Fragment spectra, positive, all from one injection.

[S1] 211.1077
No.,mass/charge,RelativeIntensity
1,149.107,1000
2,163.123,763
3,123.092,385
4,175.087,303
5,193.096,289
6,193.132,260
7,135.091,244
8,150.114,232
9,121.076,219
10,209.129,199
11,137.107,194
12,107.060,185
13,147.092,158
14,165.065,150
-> Peaks explained: 149.107 C9H13N2+, 123.092 C7H11N2+. C10H15N2O3+; most likely C10H14N2O3 as [M+H]+. No structure assigned. Retention 26 s.

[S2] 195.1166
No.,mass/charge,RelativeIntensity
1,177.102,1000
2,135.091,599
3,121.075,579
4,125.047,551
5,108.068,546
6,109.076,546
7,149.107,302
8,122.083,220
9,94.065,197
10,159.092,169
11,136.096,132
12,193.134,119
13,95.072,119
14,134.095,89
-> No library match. No confident formula. Retention 37 s.

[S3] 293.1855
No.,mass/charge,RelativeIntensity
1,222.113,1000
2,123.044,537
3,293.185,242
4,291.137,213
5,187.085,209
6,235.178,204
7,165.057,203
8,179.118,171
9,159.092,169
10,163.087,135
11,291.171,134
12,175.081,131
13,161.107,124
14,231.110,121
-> Ion formula probably C16H25N2O3+. This spectrum alone may not be enough to confirm it. Retention 41 s.
Candidates for C16H24N2O3 [M+H]+, with the chance of each: COC(=O)C(Cc1ccccc1)NC(=O)C(N)CC(C)C 15% | not listed 85%

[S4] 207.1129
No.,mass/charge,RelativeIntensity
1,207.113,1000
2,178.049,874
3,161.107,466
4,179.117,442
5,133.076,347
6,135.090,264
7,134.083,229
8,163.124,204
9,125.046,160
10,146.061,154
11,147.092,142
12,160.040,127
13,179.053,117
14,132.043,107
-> Main product ions: 179.117 C10H15N2O+, 161.107 C10H13N2+. C11H15N2O2+; most likely C11H14N2O2 as [M+H]+. No structure assigned. Retention 45 s.

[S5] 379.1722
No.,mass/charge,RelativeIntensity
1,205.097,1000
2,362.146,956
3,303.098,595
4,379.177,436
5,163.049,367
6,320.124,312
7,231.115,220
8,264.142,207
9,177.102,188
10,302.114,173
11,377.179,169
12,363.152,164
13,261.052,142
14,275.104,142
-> Fragments: 362.146 C16H20N5O5+, 320.124 C15H18N3O5+, 205.097 C11H13N2O2+, 163.049 C8H7N2O2+. C16H23N6O5+; most likely C16H22N6O5 as [M+H]+. No structure assigned. Retention 46 s.

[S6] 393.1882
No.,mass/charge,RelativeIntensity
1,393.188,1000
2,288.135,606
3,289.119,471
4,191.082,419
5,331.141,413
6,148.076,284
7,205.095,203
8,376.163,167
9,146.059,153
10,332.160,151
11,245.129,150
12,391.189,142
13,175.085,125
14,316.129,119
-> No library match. Ranked ion formulas (unconfirmed): C22H25N4O3+ (92% of fragment height); C20H26N4NaO3+ (92% of fragment height). Neutral losses: NH3 to 376.163. Retention 49 s.

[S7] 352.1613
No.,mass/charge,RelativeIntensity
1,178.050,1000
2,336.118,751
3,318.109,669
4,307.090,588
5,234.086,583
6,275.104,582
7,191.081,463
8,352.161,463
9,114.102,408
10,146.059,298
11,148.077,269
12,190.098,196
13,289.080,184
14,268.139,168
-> Ion formula probably C14H26NO9+. This spectrum alone may not be enough to confirm it. Retention 77 s.

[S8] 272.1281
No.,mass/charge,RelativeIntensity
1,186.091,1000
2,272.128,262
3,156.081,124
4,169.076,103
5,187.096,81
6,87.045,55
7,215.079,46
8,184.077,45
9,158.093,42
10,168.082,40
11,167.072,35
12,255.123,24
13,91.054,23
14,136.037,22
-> Ion formula probably C16H18NO3+. Retention 90 s.

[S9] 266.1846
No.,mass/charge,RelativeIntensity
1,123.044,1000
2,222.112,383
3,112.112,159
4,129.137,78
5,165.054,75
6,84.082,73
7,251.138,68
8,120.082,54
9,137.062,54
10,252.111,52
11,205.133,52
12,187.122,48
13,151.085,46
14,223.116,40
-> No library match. No confident formula. Small ions: 129.137 C7H17N2+, 112.112 C7H14N+. Retention 93 s.

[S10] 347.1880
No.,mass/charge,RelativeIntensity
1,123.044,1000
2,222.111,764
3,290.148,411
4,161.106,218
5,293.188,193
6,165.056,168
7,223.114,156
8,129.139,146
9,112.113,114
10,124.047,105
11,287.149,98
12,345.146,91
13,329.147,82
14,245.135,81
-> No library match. No confident formula. Small ions: 129.139 C7H17N2+. Retention 100 s.

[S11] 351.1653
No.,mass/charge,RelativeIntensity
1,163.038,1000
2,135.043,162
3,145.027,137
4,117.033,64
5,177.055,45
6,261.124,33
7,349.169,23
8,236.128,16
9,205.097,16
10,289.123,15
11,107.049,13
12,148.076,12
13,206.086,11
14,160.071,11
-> Fragment formulas: 163.038 C9H7O3+, 145.027 C9H5O2+, 135.043 C8H7O2+, 117.033 C8H5O+. Ion formula probably C16H23N4O5+. Retention 135 s.

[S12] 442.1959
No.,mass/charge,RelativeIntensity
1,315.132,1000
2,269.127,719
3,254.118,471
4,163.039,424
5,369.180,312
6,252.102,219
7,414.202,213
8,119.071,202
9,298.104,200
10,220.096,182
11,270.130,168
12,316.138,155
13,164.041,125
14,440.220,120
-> C23H28N3O6+; most likely C23H27N3O6 as [M+H]+. No structure assigned. Likely class: Carboxylic acids and derivatives. Retention 153 s.
Candidates for C23H27N3O6 [M+H]+, with the chance of each: CC(C)C1NC(=O)C(N)Cc2ccc(O)c(c2)Oc2ccc(cc2)CC(C(=O)O)NC1=O (in silico) 17% | not listed 83%

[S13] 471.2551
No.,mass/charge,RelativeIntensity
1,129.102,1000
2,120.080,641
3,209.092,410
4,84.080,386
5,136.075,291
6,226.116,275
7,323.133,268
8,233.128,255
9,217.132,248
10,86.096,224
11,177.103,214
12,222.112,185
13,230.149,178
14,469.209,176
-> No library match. No confident formula. Small ions: 86.096 C5H12N+, 84.080 C5H10N+. Possible markers: 84.080 (lysine or pipecolate immonium). Retention 186 s.

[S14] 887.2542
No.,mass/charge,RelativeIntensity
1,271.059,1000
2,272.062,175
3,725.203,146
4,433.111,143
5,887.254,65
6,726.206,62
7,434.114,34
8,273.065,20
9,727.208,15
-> [M]+ of C42H47O21; a weak lead is Pelargonidin 3-(4'''-p-coumarylrutinoside)-5-glucoside, CC1OC(OCC2OC(Oc3cc4c(OC5OC(CO)C(O)C(O)C5O)cc(O)cc4[o+]c3-c3ccc(O)cc3)C(O)C(O)C2O)C(O)C(O)C1OC(=O)C=Cc1ccc(O)cc1 or something close to it. This scan alone may not settle the call. Retention 198 s.
Candidates for C42H47O21 [M]+, with the chance of each: Pelargonidin 3-(4'''-p-coumarylrutinoside)-5-glucoside, CC1OC(OCC2OC(Oc3cc4c(OC5OC(CO)C(O)C(O)C5O)cc(O)cc4[o+]c3-c3ccc(O)cc3)C(O)C(O)C2O)C(O)C(O)C1OC(=O)C=Cc1ccc(O)cc1 37% | not listed 63%

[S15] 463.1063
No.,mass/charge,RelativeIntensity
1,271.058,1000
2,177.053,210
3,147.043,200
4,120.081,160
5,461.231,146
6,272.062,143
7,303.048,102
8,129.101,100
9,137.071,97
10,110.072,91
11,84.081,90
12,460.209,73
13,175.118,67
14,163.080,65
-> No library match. No confident formula. Small ions: 120.081 C8H10N+, 84.081 C5H10N+. Possible markers: 120.081 (phenylalanine immonium). Retention 199 s.

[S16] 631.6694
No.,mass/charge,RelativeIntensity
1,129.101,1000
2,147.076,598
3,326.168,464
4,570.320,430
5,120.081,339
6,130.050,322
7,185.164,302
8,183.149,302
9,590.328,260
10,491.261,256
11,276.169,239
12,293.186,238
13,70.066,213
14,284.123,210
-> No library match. No confident formula. Small ions: 120.081 C8H10N+, 70.066 C4H8N+. Possible markers: 120.081 (phenylalanine immonium), 70.066 (proline immonium). Retention 203 s.

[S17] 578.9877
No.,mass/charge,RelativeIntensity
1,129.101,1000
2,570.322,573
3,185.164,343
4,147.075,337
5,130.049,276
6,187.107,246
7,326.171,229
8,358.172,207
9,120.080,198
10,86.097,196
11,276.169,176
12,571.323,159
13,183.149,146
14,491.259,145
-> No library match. No confident formula. Small ions: 130.049 C5H8NO3+, 86.097 C5H12N+. Possible markers: 86.097 (leucine or isoleucine immonium). Retention 205 s.

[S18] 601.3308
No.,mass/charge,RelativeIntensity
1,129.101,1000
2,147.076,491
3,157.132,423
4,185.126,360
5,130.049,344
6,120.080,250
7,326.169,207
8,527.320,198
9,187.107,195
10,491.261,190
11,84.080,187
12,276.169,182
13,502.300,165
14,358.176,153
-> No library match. No confident formula. Small ions: 120.080 C8H10N+, 84.080 C5H10N+. Possible markers: 120.080 (phenylalanine immonium), 84.080 (lysine or pipecolate immonium). Retention 209 s.

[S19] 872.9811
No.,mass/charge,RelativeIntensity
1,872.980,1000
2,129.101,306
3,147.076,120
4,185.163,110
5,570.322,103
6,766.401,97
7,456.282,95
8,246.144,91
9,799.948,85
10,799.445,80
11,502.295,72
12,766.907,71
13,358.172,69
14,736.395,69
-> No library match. No confident formula. Retention 211 s.

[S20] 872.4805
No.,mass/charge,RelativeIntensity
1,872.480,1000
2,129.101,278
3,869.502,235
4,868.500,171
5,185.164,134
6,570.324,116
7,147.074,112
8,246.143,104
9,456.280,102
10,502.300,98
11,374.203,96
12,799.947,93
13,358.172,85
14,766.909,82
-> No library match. No confident formula. Retention 213 s.

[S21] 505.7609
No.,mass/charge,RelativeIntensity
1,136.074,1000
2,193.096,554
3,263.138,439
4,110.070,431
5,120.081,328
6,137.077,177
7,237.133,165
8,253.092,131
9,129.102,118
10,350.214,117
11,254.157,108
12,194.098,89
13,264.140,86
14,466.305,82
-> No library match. No confident formula. Small ions: 120.081 C8H10N+. Possible markers: 120.081 (phenylalanine immonium). Retention 227 s.

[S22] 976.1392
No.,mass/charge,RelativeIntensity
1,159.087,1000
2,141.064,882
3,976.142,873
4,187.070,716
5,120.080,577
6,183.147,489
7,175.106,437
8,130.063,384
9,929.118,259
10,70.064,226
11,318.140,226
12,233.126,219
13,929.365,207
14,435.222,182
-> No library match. No confident formula. Small ions: 70.064 C4H8N+. Possible markers: 70.064 (proline immonium). Retention 231 s.

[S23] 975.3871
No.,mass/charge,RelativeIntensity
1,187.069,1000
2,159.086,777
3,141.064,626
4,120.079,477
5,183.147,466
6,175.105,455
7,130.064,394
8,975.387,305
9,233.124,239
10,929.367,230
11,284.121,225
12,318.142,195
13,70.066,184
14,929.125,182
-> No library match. No confident formula. Small ions: 70.066 C4H8N+. Possible markers: 70.066 (proline immonium). Retention 231 s.

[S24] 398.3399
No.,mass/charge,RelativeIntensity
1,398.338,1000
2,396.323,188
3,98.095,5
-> Composition C27H44NO+; not identified further. Retention 241 s.

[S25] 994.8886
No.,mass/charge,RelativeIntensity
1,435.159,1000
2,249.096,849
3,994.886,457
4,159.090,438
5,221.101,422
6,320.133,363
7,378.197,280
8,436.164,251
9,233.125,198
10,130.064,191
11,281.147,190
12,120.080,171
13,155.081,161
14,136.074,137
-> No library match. No confident formula. Retention 248 s.

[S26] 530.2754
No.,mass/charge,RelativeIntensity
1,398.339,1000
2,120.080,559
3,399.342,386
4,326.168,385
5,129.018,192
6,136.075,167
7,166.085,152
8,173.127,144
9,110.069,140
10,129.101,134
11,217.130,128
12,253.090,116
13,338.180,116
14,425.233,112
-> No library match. No confident formula. Retention 250 s.

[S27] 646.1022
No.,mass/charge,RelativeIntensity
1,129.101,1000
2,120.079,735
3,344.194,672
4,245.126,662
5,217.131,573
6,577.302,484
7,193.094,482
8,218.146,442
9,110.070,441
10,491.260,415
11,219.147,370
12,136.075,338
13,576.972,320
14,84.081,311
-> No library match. No confident formula. Small ions: 84.081 C5H10N+. Possible markers: 84.081 (lysine or pipecolate immonium). Retention 251 s.

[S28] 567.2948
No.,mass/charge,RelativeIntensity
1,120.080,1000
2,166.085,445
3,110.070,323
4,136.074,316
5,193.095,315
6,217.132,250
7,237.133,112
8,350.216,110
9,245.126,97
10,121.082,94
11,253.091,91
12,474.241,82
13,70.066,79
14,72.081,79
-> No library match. No confident formula. Small ions: 72.081 C4H10N+, 70.066 C4H8N+. Retention 253 s.

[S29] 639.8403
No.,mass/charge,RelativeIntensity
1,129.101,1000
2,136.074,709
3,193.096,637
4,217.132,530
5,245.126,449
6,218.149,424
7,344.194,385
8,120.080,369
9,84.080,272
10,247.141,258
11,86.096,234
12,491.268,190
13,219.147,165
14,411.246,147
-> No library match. No confident formula. Small ions: 86.096 C5H12N+, 84.080 C5H10N+. Possible markers: 86.096 (leucine or isoleucine immonium), 84.080 (lysine or pipecolate immonium). Retention 258 s.

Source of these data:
Source: Solanum tuberosum
Mass spectrometer: maXis
Study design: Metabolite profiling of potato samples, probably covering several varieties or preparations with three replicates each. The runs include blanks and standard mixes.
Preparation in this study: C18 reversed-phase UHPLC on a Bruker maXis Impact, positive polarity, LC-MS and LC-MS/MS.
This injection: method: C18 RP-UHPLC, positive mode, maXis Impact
Study: Food potato 2018
Tags: Food, potato
Accession: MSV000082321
